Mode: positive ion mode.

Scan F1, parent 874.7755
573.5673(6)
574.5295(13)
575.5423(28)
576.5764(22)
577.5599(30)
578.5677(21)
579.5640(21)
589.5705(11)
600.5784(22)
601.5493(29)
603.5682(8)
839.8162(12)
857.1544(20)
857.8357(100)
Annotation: Ion formula probably C55H102NO6+. What was isolated is the M+2 isotope of that ion. Observed at 27.7 min.

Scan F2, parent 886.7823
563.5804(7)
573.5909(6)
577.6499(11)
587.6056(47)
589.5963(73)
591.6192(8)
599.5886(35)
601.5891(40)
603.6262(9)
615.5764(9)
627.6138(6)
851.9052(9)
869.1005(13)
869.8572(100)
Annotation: Ion formula probably C56H104NO6+. A better scan would help confirm this. Observed at 27.7 min.

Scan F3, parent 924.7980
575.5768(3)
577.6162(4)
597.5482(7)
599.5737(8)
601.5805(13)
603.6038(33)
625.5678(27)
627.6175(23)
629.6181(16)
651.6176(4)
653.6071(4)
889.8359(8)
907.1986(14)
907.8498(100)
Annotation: Ion formula probably C59H106NO6+. Some main peaks are unassigned, so the spectrum may be mixed. Observed at 27.7 min.

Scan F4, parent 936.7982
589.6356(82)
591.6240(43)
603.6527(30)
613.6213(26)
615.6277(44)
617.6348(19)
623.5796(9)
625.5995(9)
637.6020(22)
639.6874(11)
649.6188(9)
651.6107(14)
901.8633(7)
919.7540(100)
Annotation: Ion formula probably C60H106NO6+. Observed at 27.7 min.

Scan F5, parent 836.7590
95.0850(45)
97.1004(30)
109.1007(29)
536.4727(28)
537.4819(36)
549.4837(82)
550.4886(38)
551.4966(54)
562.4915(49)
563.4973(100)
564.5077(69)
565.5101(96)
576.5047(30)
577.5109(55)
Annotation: Ion formula probably C52H100NO6+. What was isolated is the M+2 isotope of that ion. Observed at 27.7 min.

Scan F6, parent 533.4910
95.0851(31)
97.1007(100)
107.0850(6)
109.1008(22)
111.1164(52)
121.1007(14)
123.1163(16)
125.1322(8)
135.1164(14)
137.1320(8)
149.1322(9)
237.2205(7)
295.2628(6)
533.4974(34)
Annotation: Ion formula probably C35H65O3+. Estimated probability 0.71. Observed at 27.7 min.
Peak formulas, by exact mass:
  m/z 533.4974 C35H65O3+ precursor
  m/z 295.2628 C19H35O2+
  m/z 237.2205 C16H29O+
  m/z 149.1322 C11H17+
  m/z 137.1320 C10H17+
  m/z 135.1164 C10H15+
  m/z 125.1322 C9H17+
  m/z 123.1163 C9H15+
  m/z 121.1007 C9H13+
  m/z 111.1164 C8H15+
  m/z 109.1008 C8H13+
  m/z 107.0850 C8H11+
  m/z 97.1007 C7H13+
  m/z 95.0851 C7H11+

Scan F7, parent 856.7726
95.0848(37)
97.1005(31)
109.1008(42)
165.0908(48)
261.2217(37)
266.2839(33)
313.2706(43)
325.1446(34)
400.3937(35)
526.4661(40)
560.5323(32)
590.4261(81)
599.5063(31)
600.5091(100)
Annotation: Ion formula probably C55H102NO5+. Observed at 27.8 min.

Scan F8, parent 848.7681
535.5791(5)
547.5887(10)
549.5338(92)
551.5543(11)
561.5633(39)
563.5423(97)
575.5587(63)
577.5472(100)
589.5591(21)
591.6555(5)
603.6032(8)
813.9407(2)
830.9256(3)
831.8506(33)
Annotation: Ion formula probably C53H102NO6+. Observed at 27.8 min.

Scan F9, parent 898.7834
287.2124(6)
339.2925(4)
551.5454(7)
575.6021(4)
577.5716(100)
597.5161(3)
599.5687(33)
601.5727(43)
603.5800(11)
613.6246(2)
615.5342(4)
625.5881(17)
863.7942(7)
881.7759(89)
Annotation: Ion formula probably C57H104NO6+. Observed at 27.8 min.
Peak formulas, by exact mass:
  m/z 625.5881 C43H77O2+
  m/z 615.5342 C40H71O4+
  m/z 601.5727 C37H77O5+
  m/z 577.5716 C42H73+

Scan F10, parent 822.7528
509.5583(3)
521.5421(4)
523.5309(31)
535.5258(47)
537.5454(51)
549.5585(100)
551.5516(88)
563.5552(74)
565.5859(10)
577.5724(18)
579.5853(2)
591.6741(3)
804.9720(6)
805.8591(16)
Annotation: Ion formula probably C51H100NO6+. A better scan would help confirm this. Observed at 27.8 min.

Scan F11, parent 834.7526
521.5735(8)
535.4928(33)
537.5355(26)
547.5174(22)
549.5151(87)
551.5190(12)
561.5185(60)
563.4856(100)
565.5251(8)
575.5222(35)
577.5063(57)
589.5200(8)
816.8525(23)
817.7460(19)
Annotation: Ion formula probably C52H100NO6+. Observed at 27.8 min.

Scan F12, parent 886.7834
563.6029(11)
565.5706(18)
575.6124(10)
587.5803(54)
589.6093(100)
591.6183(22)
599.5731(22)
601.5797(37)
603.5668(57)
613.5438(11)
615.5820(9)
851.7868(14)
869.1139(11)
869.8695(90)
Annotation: Ion formula probably C56H104NO6+. Observed at 27.9 min.

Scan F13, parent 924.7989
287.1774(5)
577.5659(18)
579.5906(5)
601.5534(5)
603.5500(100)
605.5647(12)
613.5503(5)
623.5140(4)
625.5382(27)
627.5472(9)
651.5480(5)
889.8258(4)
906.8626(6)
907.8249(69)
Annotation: Ion formula probably C59H106NO6+. Observed at 27.9 min.
Peak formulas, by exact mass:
  m/z 625.5382 C38H73O6+
  m/z 605.5647 C43H73O+
  m/z 603.5500 C43H71O+
  m/z 601.5534 C40H73O3+

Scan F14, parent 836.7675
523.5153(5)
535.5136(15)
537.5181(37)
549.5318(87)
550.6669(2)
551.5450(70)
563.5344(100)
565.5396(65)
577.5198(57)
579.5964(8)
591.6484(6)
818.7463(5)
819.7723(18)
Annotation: Ion formula probably C52H102NO6+. Observed at 27.9 min.

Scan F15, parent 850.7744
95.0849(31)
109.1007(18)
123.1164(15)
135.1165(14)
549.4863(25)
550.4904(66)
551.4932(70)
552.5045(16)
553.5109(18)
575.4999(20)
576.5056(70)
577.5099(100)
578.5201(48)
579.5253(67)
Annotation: Ion formula C53H102NO6+; adduct and structure open. What was isolated is the M+2 isotope of that ion. Observed at 28.0 min.

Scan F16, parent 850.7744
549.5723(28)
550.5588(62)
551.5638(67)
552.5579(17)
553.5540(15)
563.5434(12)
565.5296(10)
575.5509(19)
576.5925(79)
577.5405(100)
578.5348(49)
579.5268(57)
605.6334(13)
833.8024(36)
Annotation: Ion formula C53H102NO6+; adduct and structure open. What was isolated is the M+2 isotope of that ion. Observed at 28.0 min.

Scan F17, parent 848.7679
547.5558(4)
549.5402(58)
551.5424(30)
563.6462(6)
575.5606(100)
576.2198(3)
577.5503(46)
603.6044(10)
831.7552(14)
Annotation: Ion formula probably C53H102NO6+. A better scan would help confirm this. Observed at 28.0 min.

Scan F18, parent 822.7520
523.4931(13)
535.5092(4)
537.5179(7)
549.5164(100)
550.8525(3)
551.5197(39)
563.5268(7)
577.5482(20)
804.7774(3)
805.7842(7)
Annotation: Ion formula C51H100NO6+; adduct and structure open. A better scan would help confirm this. Observed at 28.0 min.

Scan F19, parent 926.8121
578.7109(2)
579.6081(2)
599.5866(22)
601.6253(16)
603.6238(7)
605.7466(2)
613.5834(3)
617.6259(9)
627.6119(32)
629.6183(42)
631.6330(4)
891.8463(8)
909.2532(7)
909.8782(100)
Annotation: Ion formula probably C59H108NO6+. A better scan would help confirm this. Observed at 28.0 min.

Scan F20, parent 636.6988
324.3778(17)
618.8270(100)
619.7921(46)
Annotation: Reads as inorganic or metal-containing ion. A better scan would help confirm this. Estimated probability 0.78. Observed at 28.0 min.

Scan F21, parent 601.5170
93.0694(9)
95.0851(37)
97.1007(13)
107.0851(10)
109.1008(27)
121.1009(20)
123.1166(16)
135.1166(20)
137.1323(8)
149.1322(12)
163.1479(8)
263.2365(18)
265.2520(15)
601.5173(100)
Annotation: Ion formula probably C39H69O4+. Estimated probability 0.85. Observed at 28.1 min.
Peak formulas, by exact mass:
  m/z 601.5173 C39H69O4+ precursor
  m/z 265.2520 C18H33O+
  m/z 263.2365 C18H31O+
  m/z 163.1479 C12H19+
  m/z 149.1322 C11H17+
  m/z 137.1323 C10H17+
  m/z 135.1166 C10H15+
  m/z 123.1166 C9H15+
  m/z 121.1009 C9H13+
  m/z 109.1008 C8H13+
  m/z 107.0851 C8H11+
  m/z 97.1007 C7H13+
  m/z 95.0851 C7H11+
  m/z 93.0694 C7H9+

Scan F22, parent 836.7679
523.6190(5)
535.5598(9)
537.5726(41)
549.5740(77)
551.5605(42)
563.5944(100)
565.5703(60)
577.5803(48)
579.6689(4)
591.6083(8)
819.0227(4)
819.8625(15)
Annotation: Ion formula probably C52H102NO6+. A better scan would help confirm this. Observed at 28.1 min.

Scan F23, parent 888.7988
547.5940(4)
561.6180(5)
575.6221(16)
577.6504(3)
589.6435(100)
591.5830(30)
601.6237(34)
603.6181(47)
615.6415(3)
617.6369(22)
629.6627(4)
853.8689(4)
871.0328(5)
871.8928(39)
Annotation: Ion formula probably C56H106NO6+. Observed at 28.1 min.

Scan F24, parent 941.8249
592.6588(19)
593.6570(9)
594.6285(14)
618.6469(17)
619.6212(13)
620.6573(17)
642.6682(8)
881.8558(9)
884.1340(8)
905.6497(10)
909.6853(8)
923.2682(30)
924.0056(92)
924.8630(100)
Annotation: Ion formula probably C59H109N2O6+. This ion alone may not settle the call. Observed at 28.1 min.

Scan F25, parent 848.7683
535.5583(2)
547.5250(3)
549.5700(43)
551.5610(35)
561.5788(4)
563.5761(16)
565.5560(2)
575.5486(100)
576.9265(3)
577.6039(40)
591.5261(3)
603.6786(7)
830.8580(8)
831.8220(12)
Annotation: Ion formula probably C53H102NO6+. Observed at 28.1 min.

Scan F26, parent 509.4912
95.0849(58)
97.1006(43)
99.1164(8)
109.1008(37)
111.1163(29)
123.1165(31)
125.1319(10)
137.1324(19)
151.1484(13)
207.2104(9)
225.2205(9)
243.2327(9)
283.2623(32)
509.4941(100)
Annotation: Ion formula probably C33H65O3+. Estimated probability 0.66. Observed at 28.2 min.
Peak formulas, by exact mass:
  m/z 509.4941 C33H65O3+ precursor
  m/z 283.2623 C18H35O2+
  m/z 225.2205 C15H29O+
  m/z 207.2104 C15H27+
  m/z 151.1484 C11H19+
  m/z 137.1324 C10H17+
  m/z 125.1319 C9H17+
  m/z 123.1165 C9H15+
  m/z 111.1163 C8H15+
  m/z 109.1008 C8H13+
  m/z 99.1164 C7H15+
  m/z 97.1006 C7H13+
  m/z 95.0849 C7H11+

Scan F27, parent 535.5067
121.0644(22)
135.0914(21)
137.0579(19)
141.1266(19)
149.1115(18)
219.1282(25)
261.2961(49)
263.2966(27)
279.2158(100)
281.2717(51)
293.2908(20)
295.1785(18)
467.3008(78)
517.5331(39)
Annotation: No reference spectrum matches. Formula: undetermined. Small ions: 135.0914 C8H11N2+, 121.0644 C8H9O+. Observed at 28.2 min.

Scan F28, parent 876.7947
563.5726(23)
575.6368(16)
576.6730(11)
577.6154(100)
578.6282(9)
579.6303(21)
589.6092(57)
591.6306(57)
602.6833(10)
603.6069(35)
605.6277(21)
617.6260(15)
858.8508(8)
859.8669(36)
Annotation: Ion formula C55H106NO6+; adduct and structure open. A better scan would help confirm this. Estimated probability 0.97. Observed at 28.2 min.
Peak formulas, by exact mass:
  m/z 603.6069 C41H79O2+
  m/z 563.5726 C38H75O2+

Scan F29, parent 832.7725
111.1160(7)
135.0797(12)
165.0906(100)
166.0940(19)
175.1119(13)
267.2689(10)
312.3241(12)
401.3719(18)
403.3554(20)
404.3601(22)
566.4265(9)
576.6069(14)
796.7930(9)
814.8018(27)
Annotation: Ion formula probably C53H102NO5+. A better scan would help confirm this. Estimated probability 0.79. Observed at 28.2 min.
Peak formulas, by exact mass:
  m/z 576.6069 C39H78NO+
  m/z 403.3554 C27H47O2+
  m/z 312.3241 C20H42NO+
  m/z 175.1119 C12H15O+
  m/z 165.0906 C10H13O2+
  m/z 135.0797 C9H11O+
  m/z 111.1160 C8H15+

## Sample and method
Source given for the study: soil microbial community
Acquired on: LTQ Orbitrap Velos Pro
Study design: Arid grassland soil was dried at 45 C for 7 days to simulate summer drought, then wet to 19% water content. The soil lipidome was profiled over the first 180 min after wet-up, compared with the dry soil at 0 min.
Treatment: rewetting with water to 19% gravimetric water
Method: LC-MS/MS positive mode, reversed-phase lipidomics
Time: 180 min after wet-up
Material: arid grassland soil
Study: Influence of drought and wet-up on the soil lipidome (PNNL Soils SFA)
Tags: soil lipidomics, drought, wet-up
Accession: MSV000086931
